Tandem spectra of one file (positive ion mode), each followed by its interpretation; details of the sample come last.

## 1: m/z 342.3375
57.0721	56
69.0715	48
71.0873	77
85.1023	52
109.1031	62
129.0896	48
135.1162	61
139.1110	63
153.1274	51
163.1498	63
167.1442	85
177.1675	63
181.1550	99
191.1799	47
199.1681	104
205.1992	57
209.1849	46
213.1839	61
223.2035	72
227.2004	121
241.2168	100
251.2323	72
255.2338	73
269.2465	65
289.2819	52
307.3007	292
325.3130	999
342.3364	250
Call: Tentative composition C21H44NO2+. This scan alone may not settle the call. (p = 0.78). tR 224 s.
Peak formulas, by exact mass: m/z 85.1023 C6H13+ | m/z 135.1162 C10H15+ | m/z 153.1274 C10H17O+ | m/z 167.1442 C11H19O+ | m/z 227.2004 C14H27O2+ | m/z 241.2168 C15H29O2+ | m/z 255.2338 C16H31O2+ loss of C5H13N | m/z 307.3007 C21H39O+ loss of H2O + NH3 | m/z 325.3130 C21H41O2+ loss of NH3 | m/z 342.3364 C21H44NO2+ (precursor)

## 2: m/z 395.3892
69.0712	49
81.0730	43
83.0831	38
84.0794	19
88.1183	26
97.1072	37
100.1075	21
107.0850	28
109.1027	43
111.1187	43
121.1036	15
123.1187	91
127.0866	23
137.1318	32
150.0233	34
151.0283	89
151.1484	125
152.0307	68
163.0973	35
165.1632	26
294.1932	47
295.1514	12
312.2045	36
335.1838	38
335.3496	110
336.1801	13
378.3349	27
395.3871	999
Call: Fragments with one fitting formula: 151.1484 C11H19+, 107.0850 C8H11+. No confident formula. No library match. tR 225 s.

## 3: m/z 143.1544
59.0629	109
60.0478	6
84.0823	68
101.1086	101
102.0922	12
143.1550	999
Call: C8H19N2+; most likely C8H18N2 as [M+H]+. No structure assigned. tR 227 s.

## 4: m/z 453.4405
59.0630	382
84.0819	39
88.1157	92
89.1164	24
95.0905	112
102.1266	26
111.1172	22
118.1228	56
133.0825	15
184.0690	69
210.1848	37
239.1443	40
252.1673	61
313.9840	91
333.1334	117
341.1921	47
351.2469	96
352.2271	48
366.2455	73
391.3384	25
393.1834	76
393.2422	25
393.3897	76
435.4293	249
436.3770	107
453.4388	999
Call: Mass differences fit H2O to 435.4293. Fragments with one fitting formula: 118.1228 C6H16NO+, 111.1172 C8H15+, 84.0819 C5H10N+. No confident formula. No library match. tR 227 s.

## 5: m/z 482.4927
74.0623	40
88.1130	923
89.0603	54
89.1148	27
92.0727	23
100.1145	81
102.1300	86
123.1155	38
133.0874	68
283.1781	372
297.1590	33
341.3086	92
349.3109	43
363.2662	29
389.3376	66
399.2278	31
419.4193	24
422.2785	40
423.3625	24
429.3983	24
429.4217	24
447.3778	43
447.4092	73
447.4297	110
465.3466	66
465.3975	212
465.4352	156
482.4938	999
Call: Fragments with one fitting formula: 89.0603 C4H9O2+, 88.1130 C5H14N+. No confident formula. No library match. tR 228 s.

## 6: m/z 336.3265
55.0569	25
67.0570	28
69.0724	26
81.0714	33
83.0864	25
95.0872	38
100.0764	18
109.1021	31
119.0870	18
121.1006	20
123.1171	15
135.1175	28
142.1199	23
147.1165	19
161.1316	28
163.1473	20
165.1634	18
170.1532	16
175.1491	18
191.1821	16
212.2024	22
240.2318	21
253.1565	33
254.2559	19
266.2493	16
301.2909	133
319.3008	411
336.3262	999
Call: Tentative composition C22H42NO+. (p = 0.80). tR 230 s.
Peak formulas, by exact mass: m/z 83.0864 C6H11+ | m/z 100.0764 C5H10NO+ | m/z 109.1021 C8H13+ | m/z 121.1006 C9H13+ | m/z 135.1175 C10H15+ | m/z 147.1165 C11H15+ | m/z 165.1634 C12H21+ | m/z 175.1491 C13H19+ | m/z 212.2024 C13H26NO+ | m/z 240.2318 C15H30NO+ loss of C7H12 | m/z 301.2909 C22H37+ loss of H2O + NH3 | m/z 319.3008 C22H39O+ loss of NH3 | m/z 336.3262 C22H42NO+ (precursor)

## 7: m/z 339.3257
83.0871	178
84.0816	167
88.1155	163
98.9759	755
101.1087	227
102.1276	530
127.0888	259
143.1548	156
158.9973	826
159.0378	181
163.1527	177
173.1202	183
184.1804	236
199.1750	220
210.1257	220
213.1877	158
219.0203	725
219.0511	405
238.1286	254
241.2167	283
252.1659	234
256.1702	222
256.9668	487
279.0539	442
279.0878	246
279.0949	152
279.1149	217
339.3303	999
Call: Fragments with one fitting formula: 102.1276 C6H16N+, 84.0816 C5H10N+. No confident formula. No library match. tR 230 s.

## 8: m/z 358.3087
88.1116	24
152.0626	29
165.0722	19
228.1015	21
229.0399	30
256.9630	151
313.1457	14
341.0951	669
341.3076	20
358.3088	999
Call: The ion is C22H41NNaO+. Another ion of the same compound would help confirm this. tR 230 s.

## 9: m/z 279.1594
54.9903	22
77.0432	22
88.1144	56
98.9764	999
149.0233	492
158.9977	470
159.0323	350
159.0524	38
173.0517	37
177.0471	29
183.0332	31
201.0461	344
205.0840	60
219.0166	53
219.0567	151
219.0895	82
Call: Likely calcium adduct ion: CaC10H27N2O4+. (p = 0.73). tR 232 s.

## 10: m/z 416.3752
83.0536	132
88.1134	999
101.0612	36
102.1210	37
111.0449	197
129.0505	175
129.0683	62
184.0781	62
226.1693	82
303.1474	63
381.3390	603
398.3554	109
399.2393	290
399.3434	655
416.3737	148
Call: Mass differences fit H2O + NH3 to 381.3390. Fragments with one fitting formula: 111.0449 C6H7O2+. No confident formula. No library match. tR 232 s.

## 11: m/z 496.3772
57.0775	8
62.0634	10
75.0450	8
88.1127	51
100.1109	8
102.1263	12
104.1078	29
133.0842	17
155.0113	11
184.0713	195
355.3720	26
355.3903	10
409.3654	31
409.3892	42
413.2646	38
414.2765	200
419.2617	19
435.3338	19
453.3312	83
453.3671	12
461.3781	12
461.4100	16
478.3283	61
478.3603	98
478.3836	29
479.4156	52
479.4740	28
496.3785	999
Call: Tentative composition C25H55NO6P+. tR 233 s.

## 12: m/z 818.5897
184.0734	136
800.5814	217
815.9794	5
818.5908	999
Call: Tentative composition C44H85NO10P+. This scan alone may not settle the call. (p = 0.82). tR 252 s.
Peak formulas, by exact mass: m/z 184.0734 C5H15NO4P+ | m/z 800.5814 C44H83NO9P+ loss of H2O | m/z 818.5908 C44H85NO10P+ (precursor)

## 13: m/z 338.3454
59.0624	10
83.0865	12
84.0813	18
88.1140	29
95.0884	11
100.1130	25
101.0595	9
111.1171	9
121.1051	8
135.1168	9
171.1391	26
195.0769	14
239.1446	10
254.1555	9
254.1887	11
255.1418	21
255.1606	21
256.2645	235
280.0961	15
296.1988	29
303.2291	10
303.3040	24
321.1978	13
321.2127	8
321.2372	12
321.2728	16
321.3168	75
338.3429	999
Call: Fragments with one fitting formula: 100.1130 C6H14N+, 84.0813 C5H10N+, 83.0865 C6H11+. No confident formula. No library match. tR 254 s.

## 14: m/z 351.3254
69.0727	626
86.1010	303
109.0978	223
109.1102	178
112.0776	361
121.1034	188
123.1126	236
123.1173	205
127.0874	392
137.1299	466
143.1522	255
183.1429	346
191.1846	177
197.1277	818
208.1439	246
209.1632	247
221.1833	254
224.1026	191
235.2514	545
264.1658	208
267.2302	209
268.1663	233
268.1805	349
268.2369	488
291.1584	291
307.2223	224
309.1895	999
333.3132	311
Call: Fragments with one fitting formula: 127.0874 C6H11N2O+, 123.1173 C9H15+. No confident formula. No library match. tR 255 s.

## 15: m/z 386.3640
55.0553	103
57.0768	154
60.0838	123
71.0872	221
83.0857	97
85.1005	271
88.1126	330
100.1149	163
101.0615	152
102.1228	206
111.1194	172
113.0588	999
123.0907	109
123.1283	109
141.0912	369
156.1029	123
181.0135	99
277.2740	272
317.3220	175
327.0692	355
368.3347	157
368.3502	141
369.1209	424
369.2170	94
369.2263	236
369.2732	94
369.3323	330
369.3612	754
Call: Tentative composition C23H48NO3+. tR 255 s.

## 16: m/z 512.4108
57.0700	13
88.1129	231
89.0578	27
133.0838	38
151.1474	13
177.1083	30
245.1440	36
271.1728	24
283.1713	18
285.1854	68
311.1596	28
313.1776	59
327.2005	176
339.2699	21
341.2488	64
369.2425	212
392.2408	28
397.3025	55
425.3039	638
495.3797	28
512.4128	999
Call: Ranked ion formulas (unconfirmed): C33H54NO3+ (score 0.72, explains 53%). The first would be C33H53NO3 as [M+H]+. Under C33H54NO3+: fragments: 425.3039 C28H41O3+, 369.2425 C24H33O3+, 341.2488 C23H33O2+, 285.1854 C19H25O2+, 88.1129 C5H14N+. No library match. tR 256 s.

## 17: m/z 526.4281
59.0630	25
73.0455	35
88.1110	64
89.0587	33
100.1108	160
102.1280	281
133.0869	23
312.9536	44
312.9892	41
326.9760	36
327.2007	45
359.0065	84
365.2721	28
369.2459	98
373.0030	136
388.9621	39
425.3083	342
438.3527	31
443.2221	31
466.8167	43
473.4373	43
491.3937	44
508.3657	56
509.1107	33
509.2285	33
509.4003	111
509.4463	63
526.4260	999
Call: Mass differences fit H2O + NH3 to 491.3937. Fragments with one fitting formula: 133.0869 C6H13O3+, 102.1280 C6H16N+. No confident formula. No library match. tR 256 s.

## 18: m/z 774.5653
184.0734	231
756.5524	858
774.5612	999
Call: Likely the lipid PC 34:2;O (C42H80NO9P, [M+H]+). (p = 0.75). tR 260 s.
Peak formulas, by exact mass: m/z 184.0734 C5H15NO4P+ | m/z 756.5524 C42H79NO8P+ loss of H2O | m/z 774.5612 C42H81NO9P+ (precursor)

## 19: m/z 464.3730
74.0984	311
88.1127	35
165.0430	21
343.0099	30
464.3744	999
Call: Tentative composition C28H50NO4+. This scan alone may not settle the call. tR 261 s.

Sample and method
Sample origin: Mus musculus
Enos background: +/+
Health: diabetic
Genotype: db/db
Material: plasma
Data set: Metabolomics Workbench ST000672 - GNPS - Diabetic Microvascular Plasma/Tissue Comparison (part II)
